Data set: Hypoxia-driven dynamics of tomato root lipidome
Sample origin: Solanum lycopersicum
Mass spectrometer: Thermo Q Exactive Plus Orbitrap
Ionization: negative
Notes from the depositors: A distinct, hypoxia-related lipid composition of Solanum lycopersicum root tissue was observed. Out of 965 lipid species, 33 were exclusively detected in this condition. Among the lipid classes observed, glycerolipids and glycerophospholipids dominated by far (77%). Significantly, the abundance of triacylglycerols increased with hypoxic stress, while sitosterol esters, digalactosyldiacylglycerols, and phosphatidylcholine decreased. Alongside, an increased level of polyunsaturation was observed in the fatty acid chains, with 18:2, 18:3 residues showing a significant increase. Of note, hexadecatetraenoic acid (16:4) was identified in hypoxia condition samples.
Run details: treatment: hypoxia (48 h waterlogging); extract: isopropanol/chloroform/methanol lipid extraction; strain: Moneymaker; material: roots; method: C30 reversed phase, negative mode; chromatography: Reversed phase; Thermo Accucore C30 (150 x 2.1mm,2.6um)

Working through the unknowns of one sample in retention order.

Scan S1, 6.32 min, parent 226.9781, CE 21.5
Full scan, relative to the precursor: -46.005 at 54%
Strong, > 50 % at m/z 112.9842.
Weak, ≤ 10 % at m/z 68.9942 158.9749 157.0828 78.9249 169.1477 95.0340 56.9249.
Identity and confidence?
Likely inorganic or metal-containing ion. A better scan would help confirm this. Confidence 0.78.

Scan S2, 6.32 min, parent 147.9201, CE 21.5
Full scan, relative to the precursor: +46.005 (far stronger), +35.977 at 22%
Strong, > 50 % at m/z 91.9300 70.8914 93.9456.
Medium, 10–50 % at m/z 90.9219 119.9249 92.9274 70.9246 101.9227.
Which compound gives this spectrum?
Likely inorganic or metal-containing ion. Confidence 0.80.

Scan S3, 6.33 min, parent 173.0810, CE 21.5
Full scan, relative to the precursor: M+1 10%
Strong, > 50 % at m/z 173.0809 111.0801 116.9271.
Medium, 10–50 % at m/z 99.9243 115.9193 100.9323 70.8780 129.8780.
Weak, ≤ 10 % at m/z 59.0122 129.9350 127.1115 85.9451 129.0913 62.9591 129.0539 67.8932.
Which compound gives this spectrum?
Likely inorganic or metal-containing ion. Confidence 0.80.

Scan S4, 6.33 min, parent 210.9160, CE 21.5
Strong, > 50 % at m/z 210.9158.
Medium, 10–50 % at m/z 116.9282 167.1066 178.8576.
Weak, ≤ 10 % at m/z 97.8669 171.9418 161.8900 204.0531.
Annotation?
Likely inorganic or metal-containing ion. Confidence 0.80.

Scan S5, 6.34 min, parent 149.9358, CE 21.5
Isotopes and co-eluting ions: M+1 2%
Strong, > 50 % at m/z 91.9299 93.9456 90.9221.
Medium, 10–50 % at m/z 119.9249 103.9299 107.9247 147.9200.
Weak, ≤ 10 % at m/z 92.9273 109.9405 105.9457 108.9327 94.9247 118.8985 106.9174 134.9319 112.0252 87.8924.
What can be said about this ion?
Likely inorganic or metal-containing ion. Confidence 0.80.

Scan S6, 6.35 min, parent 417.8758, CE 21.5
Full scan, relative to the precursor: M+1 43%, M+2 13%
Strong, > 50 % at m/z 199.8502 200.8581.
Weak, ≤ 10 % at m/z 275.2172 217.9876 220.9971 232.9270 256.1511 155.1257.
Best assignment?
Likely inorganic or metal-containing ion. Confidence 0.65.

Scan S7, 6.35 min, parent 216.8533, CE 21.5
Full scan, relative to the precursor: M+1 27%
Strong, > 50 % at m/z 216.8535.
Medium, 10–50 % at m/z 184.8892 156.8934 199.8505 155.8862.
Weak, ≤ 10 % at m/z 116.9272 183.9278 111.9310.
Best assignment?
Likely inorganic or metal-containing ion. Confidence 0.80.

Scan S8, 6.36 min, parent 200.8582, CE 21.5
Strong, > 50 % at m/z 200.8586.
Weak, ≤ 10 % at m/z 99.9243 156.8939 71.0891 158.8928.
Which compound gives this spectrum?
Likely inorganic or metal-containing ion. Confidence 0.80.

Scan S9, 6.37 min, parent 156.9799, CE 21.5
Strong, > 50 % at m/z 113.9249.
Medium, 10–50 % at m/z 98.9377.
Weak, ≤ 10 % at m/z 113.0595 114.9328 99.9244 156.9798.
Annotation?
Likely inorganic or metal-containing ion. Confidence 0.80.

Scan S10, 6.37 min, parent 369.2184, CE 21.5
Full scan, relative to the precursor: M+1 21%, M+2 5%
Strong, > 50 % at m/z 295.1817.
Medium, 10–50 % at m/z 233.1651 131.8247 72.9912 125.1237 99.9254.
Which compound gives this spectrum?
Best ion formula, uncertain: C22H29N2O3-. A better scan would help confirm this. Confidence 0.81.
Fragment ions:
233.1651 C14H21N2O-
295.1817 C19H23N2O- (loss of C3H6O2)

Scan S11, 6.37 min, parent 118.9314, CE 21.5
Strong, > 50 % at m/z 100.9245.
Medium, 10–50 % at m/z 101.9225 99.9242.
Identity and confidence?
Likely inorganic or metal-containing ion. Confidence 0.80. The spectrum may be mixed.

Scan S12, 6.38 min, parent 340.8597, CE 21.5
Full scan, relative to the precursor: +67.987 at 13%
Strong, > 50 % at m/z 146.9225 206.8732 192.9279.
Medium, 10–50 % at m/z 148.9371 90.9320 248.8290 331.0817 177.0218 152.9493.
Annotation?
Likely inorganic or metal-containing ion. Confidence 0.80.

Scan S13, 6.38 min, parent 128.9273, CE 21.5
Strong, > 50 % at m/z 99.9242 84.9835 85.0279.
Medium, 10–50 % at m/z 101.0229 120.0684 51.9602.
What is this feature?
Likely inorganic or metal-containing ion. A better scan would help confirm this. Confidence 0.78. The spectrum may be mixed.

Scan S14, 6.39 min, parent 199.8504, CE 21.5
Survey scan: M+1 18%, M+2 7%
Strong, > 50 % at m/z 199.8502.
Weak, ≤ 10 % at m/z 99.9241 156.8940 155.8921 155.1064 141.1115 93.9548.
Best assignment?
Likely inorganic or metal-containing ion. Confidence 0.80.

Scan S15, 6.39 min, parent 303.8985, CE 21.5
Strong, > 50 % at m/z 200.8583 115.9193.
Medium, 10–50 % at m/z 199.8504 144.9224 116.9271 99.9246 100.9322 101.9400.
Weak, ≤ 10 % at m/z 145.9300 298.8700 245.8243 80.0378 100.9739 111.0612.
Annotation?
Likely inorganic or metal-containing ion. Confidence 0.80.

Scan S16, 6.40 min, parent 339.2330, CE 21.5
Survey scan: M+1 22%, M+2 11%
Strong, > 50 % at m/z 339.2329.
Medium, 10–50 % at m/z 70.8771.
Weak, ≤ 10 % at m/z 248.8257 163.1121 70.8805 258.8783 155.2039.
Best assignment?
The ion is C23H31O2-.

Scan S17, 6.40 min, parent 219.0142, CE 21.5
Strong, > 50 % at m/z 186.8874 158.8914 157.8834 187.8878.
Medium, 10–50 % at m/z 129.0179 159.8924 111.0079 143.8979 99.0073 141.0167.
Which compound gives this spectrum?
Likely inorganic or metal-containing ion. Confidence 0.80. The spectrum may be mixed.

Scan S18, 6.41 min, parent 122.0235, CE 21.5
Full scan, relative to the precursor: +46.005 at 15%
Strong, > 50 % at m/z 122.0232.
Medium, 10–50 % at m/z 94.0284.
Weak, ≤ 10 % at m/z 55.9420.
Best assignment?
Likely inorganic or metal-containing ion. A better scan would help confirm this. Confidence 0.78.

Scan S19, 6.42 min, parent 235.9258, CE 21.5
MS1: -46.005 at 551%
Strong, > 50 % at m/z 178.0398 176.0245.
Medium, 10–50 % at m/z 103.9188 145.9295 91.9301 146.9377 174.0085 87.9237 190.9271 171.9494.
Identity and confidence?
Likely inorganic or metal-containing ion. Confidence 0.80.

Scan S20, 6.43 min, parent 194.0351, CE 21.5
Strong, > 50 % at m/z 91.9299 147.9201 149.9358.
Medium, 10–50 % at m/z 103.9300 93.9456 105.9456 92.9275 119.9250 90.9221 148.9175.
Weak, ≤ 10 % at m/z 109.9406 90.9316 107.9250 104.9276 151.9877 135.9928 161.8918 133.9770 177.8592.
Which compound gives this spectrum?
Likely inorganic or metal-containing ion. Confidence 0.80. The spectrum may be mixed.

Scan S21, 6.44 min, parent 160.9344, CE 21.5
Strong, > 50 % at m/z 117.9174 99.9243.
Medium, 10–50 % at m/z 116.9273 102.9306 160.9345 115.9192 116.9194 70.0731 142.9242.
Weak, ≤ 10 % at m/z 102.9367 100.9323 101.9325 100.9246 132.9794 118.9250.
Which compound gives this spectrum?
Likely inorganic or metal-containing ion. Confidence 0.80. The spectrum may be mixed.

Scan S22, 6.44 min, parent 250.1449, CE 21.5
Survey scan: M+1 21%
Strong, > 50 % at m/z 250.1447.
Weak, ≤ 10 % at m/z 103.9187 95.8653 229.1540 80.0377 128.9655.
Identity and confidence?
Likely inorganic or metal-containing ion. A better scan would help confirm this. Confidence 0.78.
